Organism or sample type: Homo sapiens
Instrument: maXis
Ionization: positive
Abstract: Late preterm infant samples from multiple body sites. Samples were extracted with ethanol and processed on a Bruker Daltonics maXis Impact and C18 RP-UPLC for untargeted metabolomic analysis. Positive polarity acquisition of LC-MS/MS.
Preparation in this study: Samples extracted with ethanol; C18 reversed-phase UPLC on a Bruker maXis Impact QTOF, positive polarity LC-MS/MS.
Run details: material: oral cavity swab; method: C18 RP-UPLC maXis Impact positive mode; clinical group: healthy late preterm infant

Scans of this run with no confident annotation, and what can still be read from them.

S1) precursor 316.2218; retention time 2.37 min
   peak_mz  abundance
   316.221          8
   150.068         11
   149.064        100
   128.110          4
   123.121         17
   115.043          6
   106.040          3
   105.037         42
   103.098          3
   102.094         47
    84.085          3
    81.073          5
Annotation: Ion formula probably C15H30N3O4+. This spectrum alone may not be enough to confirm it. Some main peaks are unassigned, so the spectrum may be mixed.

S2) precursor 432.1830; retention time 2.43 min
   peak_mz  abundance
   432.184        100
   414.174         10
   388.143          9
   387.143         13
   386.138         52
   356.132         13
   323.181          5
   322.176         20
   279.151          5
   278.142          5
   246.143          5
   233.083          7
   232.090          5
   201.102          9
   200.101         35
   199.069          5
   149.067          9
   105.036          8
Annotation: Mass differences fit H2O to 414.174, C2H6O to 386.138. Formula: undetermined. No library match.

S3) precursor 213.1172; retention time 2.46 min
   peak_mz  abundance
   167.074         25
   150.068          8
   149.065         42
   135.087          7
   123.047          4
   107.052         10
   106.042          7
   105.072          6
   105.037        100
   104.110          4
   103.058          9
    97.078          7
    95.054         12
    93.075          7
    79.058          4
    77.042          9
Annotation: Mass differences fit C2H6O to 167.074. Low-mass fragments fit 97.078 C5H9N2+. Formula: undetermined. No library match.

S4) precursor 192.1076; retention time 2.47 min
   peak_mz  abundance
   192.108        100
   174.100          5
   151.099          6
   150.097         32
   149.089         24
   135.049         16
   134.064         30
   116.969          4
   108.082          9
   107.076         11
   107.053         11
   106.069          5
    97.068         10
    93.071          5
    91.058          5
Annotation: Mass differences fit C2H2O to 150.097. Formula: undetermined. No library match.

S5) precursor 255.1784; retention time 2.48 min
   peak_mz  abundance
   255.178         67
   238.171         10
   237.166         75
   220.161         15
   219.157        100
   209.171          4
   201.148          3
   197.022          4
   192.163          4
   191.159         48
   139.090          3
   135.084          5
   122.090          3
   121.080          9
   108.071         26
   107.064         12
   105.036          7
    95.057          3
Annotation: Mass differences fit H2O to 237.166, 2 H2O to 219.157. Formula: undetermined. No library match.

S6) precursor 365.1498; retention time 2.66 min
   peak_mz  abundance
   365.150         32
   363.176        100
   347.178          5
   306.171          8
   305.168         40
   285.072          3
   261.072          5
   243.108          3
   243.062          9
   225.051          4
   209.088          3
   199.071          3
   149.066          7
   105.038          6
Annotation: Ion formula probably C19H22N2NaO4+. This ion alone may not settle the call. Some main peaks are unassigned, so the spectrum may be mixed.

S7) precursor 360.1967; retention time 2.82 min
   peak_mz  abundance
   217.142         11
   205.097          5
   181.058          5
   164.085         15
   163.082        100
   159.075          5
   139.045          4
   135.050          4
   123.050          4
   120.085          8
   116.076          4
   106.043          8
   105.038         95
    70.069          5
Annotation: Ion formula C16H30N3O4S+; adduct and structure open. A better scan would help confirm this.

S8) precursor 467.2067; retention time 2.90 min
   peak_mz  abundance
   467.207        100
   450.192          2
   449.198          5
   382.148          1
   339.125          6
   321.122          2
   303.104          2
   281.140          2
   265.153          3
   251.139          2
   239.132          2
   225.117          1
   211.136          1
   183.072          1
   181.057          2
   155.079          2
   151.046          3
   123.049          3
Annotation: [M+Na]+ of C26H28N4O3; best candidate, uncertain: Vibegron, O=C(Nc1ccc(CC2CCC(C(O)c3ccccc3)N2)cc1)C1CCc2nccc(=O)n21. Confidence 0.55.
Assigned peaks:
  155.079: C5H12N2NaO2+
  181.057: C6H10N2NaO3+
  239.132: C14H15N4+
  382.148: C25H20NO3+ (loss of CH8N3Na)
  449.198: C26H26N4NaO2+ (loss of H2O)
  467.207: C26H28N4NaO3+ (precursor)
Possible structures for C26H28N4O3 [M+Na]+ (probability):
  Vibegron, O=C(Nc1ccc(CC2CCC(C(O)c3ccccc3)N2)cc1)C1CCc2nccc(=O)n21 (55%)
  not listed (45%)

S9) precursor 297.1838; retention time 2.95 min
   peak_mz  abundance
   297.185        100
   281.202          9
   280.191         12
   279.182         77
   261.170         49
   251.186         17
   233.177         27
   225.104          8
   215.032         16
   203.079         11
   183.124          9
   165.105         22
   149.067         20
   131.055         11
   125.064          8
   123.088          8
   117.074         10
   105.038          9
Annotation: Ion formula probably C15H25N2O4+. A better scan would help confirm this. Some main peaks are unassigned, so the spectrum may be mixed.

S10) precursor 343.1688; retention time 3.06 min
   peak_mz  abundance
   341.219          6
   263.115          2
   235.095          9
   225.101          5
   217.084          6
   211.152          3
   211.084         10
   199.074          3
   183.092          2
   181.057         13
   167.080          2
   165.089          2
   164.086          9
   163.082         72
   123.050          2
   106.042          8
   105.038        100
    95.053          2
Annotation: Ion formula probably C19H23N2O4+. A better scan would help confirm this. Some main peaks are unassigned, so the spectrum may be mixed.

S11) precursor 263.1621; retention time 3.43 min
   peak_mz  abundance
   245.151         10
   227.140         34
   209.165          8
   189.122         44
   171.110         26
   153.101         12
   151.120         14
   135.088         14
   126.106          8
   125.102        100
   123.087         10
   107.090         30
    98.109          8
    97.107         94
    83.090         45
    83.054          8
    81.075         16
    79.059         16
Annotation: Mass differences fit H2O to 245.151, 2 H2O to 227.140. Formula: undetermined. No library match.

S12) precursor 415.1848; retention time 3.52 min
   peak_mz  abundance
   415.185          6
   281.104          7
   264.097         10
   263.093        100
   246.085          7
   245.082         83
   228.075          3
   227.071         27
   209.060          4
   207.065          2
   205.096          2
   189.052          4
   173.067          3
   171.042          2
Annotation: Ranked ion formulas (unconfirmed): C22H27N2O6+ 0.12. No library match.

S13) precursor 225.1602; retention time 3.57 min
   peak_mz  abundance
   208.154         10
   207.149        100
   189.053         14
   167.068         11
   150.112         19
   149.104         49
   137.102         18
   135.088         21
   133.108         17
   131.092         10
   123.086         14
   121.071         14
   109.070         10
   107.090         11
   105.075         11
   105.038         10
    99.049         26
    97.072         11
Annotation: Mass differences fit H2O to 207.149. Formula: undetermined. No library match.

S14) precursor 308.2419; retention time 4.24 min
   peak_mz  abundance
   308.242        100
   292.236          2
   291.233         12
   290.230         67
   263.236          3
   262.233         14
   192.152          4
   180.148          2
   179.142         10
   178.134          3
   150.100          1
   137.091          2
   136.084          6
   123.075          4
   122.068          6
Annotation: Mass differences fit H2O to 290.230. Ranked ion formulas (unconfirmed): C15H34NO5+ 0.72. If right, neutral C15H33NO5, [M+H]+. Assuming C15H34NO5+: main product ions: 290.230 C15H32NO4+, 179.142 C12H19O+. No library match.

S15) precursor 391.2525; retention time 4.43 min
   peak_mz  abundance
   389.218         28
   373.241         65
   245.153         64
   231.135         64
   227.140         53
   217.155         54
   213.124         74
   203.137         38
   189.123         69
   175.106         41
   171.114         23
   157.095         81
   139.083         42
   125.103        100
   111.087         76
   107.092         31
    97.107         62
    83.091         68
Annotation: Mass differences fit H2O to 373.241. Formula: undetermined. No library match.
